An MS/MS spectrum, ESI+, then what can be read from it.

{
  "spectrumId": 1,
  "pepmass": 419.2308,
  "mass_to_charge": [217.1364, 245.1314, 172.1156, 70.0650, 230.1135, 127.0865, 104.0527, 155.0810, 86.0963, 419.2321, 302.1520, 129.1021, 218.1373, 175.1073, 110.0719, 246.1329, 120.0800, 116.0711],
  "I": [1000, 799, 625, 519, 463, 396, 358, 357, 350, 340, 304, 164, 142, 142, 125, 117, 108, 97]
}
Likely formula C18H34N4O5S ([M+H]+, ion C18H35N4O5S+). Estimated probability 0.81. Retention time: 4.2 min.
Chance of each structure for C18H34N4O5S [M+H]+: CSCCC(N)C(=O)NC(CC(C)C)C(=O)NCC(=O)NC(C(=O)O)C(C)C (in silico) 0.09; CCC(C)C(NC(=O)C(N)CCSC)C(=O)NCC(=O)NC(C(=O)O)C(C)C (in silico) 0.06; something else 0.85
Peak formulas, by exact mass: 70.0650: C4H8N+; 86.0963: C5H12N+; 104.0527: C4H10NS+; 110.0719: C5H8N3+; 116.0711: C5H10NO2+; 127.0865: C6H11N2O+; 129.1021: C6H13N2O+; 155.0810: C7H11N2O2+; 172.1156: C9H18NS+; 175.1073: C7H15N2O3+; 217.1364: C10H21N2OS+; 230.1135: C9H16N3O4+; 245.1314: C11H21N2O2S+; 302.1520: C13H24N3O3S+; 419.2321: C18H35N4O5S+ precursor

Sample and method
Organism: Burkholderia
Instrument: impact
Time: 24 h
Extract: solid-phase extraction
Strain: Burkholderia multivorans CF-2
Medium: LB
Data set: Burkholderia trimethoprim LB
